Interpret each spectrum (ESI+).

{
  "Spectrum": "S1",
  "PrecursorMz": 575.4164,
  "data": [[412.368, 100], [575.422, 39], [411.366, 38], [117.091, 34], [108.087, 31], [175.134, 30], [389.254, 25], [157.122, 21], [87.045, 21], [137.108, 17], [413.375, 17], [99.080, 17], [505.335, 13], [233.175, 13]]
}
By mass alone: 137.108 C8H13N2+, 87.045 C4H7O2+. It comes off at 618 s.

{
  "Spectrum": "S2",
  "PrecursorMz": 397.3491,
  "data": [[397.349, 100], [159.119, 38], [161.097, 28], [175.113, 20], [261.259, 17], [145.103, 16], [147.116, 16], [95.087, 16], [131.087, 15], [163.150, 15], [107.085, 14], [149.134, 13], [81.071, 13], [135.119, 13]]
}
By mass alone: 107.085 C8H11+. It comes off at 619 s.

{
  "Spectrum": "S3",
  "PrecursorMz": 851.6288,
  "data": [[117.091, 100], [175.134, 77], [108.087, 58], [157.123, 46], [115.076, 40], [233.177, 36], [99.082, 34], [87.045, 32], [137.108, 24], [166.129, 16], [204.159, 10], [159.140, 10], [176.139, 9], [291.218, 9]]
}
By mass alone: 157.123 C9H17O2+, 137.108 C8H13N2+, 117.091 C6H13O2+. It comes off at 621 s.

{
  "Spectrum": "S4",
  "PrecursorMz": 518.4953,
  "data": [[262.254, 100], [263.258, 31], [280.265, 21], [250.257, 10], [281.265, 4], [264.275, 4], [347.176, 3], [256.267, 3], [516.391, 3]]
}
Tentatively the lipid Cer 34:2;O2 (C34H65NO3, [M+H-H2O]+). This scan alone may not settle the call. Estimated probability 0.56. It comes off at 622 s.

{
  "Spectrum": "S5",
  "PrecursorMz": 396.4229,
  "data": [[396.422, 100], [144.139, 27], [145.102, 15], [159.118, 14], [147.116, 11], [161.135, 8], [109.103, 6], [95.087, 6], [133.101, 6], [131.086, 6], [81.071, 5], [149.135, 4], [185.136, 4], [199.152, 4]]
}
By mass alone: 147.116 C11H15+, 144.139 C8H18NO+, 133.101 C10H13+. It comes off at 624 s.

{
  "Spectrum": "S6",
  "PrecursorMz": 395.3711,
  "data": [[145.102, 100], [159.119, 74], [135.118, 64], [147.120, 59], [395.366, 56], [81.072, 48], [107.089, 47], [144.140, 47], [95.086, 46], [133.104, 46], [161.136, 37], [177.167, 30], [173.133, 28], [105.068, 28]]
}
By mass alone: 173.133 C13H17+, 95.086 C7H11+. It comes off at 625 s.

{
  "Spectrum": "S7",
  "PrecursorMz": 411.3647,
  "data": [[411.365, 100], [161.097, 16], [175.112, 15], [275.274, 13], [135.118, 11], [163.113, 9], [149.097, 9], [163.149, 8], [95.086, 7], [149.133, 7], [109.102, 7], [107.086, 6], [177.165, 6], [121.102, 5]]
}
Best ion formula, uncertain: C29H47O+. This scan alone may not settle the call. Estimated probability 0.77. It comes off at 633 s.
Chance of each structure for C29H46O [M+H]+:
0.28 Stigmasta-4,6-dien-3-one, CCC(CCC(C)C1CCC2C3C=CC4=CC(=O)CCC4(C)C3CCC12C)C(C)C
0.05 Stigmasta-3,5-dien-7-one, CCC(CCC(C)C1CCC2C3C(=O)C=C4C=CCCC4(C)C3CCC12C)C(C)C
0.67 something else

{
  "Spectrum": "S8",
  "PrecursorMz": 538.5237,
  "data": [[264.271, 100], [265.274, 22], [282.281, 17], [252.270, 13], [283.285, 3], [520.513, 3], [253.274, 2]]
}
Reads as inorganic or metal-containing ion. This scan alone may not settle the call. Estimated probability 0.59. It comes off at 651 s.

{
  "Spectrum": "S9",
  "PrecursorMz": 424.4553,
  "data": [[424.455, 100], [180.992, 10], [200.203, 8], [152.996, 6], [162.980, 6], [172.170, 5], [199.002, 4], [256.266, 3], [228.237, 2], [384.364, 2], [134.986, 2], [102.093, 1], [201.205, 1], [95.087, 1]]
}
By mass alone: 172.170 C10H22NO+. It comes off at 654 s.

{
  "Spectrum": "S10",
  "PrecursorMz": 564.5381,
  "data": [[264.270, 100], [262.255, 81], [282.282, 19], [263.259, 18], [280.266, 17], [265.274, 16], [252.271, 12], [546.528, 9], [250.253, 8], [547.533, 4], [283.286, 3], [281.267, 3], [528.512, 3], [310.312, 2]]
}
Best ion formula, uncertain: C36H70NO3+. This scan alone may not settle the call. It comes off at 655 s.

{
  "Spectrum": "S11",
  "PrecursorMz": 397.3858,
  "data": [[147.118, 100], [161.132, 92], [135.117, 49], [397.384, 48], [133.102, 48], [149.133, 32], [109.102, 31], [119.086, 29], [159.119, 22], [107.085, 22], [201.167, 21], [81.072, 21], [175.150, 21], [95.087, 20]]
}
By mass alone: 161.132 C12H17+, 135.117 C10H15+, 133.102 C10H13+. It comes off at 661 s.

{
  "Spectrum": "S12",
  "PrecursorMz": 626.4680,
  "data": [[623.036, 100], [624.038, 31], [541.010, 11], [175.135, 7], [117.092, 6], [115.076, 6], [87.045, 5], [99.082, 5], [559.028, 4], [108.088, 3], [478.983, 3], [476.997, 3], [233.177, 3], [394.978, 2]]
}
By mass alone: 115.076 C6H11O2+, 87.045 C4H7O2+. It comes off at 663 s.

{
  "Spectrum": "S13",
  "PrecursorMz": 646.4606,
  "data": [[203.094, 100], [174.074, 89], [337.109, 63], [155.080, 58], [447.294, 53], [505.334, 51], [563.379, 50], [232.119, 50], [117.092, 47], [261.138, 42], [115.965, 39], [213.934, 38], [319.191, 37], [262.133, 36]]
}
By mass alone: 117.092 C6H13O2+. It comes off at 665 s.

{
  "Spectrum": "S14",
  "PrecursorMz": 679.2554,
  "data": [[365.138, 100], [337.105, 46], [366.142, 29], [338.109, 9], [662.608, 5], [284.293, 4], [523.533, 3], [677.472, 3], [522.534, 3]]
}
Formula candidates: C40H39O10+ (score 0.13, explains 73%). It comes off at 668 s.

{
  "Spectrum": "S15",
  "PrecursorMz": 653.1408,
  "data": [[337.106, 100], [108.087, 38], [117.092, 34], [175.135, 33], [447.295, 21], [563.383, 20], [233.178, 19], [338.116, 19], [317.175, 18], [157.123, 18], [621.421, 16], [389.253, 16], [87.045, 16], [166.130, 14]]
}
By mass alone: 157.123 C9H17O2+. It comes off at 677 s.

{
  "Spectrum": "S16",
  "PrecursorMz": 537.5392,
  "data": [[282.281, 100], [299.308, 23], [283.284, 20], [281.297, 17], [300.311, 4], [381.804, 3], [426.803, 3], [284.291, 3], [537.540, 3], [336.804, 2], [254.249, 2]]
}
Composition C34H69N2O2+; not identified further. It comes off at 679 s.

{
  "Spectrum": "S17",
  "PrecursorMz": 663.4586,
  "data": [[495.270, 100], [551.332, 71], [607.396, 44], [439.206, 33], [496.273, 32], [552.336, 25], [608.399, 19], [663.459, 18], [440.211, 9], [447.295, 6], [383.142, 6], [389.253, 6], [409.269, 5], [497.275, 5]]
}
Likely Tris(2,4-di-tert-butylphenyl)phosphate, CC(C)(C)c1ccc(OP(=O)(Oc2ccc(C(C)(C)C)cc2C(C)(C)C)Oc2ccc(C(C)(C)C)cc2C(C)(C)C)c(C(C)(C)C)c1 (C42H63O4P, [M+H]+). It comes off at 682 s.

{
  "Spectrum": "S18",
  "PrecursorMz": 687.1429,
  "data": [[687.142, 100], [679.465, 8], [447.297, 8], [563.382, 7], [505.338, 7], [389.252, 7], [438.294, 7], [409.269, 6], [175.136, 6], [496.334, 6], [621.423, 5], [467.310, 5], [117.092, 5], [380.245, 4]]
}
No confident match or formula. It comes off at 695 s.

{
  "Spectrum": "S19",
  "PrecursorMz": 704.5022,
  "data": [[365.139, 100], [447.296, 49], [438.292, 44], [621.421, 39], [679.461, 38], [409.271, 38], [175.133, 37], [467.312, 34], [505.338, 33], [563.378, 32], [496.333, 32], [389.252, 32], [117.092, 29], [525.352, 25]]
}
Unknown. It comes off at 714 s.

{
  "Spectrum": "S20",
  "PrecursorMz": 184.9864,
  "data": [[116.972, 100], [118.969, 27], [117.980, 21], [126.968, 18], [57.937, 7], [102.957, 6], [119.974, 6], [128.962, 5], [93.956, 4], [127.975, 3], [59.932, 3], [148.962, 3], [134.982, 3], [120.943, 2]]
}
Reads as inorganic or metal-containing ion. Estimated probability 0.80. It comes off at 715 s.

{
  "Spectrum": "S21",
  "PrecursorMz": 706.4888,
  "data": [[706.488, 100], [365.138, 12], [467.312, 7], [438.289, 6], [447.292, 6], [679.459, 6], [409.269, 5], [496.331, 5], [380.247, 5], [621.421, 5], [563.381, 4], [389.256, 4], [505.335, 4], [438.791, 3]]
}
Not annotated. It comes off at 720 s.

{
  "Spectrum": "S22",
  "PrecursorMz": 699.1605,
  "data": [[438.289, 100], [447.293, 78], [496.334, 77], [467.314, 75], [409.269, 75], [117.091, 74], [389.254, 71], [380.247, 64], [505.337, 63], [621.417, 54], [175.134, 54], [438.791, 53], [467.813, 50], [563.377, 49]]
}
By mass alone: 117.091 C6H13O2+. It comes off at 721 s.

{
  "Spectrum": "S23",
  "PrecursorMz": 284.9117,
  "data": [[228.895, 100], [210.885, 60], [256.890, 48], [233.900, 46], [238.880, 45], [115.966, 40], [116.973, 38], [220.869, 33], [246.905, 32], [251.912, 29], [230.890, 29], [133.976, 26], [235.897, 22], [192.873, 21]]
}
Reads as inorganic or metal-containing ion. Estimated probability 0.80. It comes off at 722 s.

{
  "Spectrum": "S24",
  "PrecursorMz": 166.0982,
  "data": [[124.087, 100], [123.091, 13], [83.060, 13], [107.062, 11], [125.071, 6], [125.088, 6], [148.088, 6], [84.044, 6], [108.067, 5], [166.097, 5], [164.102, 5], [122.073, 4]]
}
C8H12N3O+; most likely C8H11N3O as [M+H]+. No structure assigned. Estimated probability 0.81. It comes off at 726 s.
Chance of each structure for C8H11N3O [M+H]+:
0.06 N-(2,4-diaminophenyl)acetamide, CC(=O)Nc1ccc(N)cc1N
0.05 CC(=O)Nc1ccc(C)c(N)n1 (in silico)
0.04 CC(=O)Nc1nc(N)ccc1C (in silico)
0.04 CC(=O)Nc1cc(C)cc(N)n1 (in silico)
0.81 something else

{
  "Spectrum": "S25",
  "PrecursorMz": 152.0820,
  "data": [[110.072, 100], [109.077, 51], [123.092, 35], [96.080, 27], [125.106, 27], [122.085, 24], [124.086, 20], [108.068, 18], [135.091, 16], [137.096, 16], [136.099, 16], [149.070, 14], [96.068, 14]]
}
C7H10N3O+; most likely C7H9N3O as [M+H]+. No structure assigned. It comes off at 727 s.

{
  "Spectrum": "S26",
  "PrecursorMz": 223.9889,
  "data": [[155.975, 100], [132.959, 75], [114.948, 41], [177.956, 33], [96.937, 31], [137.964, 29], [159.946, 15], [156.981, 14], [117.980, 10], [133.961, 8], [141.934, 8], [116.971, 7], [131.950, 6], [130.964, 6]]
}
Reads as inorganic or metal-containing ion. Estimated probability 0.80. It comes off at 728 s.

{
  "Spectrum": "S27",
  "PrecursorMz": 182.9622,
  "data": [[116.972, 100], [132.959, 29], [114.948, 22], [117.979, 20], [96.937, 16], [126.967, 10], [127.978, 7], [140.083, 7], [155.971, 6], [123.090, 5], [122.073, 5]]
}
Reads as inorganic or metal-containing ion. Estimated probability 0.80. It comes off at 730 s.

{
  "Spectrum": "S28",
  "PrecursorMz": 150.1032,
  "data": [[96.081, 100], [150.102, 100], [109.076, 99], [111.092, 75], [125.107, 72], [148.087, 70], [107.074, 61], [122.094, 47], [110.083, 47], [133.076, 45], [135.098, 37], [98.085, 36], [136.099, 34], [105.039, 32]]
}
Best ion formula, uncertain: C8H12N3+. It comes off at 731 s.

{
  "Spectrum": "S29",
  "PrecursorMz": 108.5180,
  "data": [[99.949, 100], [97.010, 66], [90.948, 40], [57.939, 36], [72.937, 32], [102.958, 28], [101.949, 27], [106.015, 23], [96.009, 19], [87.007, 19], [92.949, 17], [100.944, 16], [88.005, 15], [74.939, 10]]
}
Reads as inorganic or metal-containing ion. This scan alone may not settle the call. Estimated probability 0.78. It comes off at 734 s.

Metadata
Source: Homo sapiens
Acquired on: maXis
Preparation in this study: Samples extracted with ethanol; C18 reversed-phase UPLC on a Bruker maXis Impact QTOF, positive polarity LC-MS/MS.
Method: C18 RP-UPLC maXis Impact positive mode
Clinical group: healthy late preterm infant
Material: feces
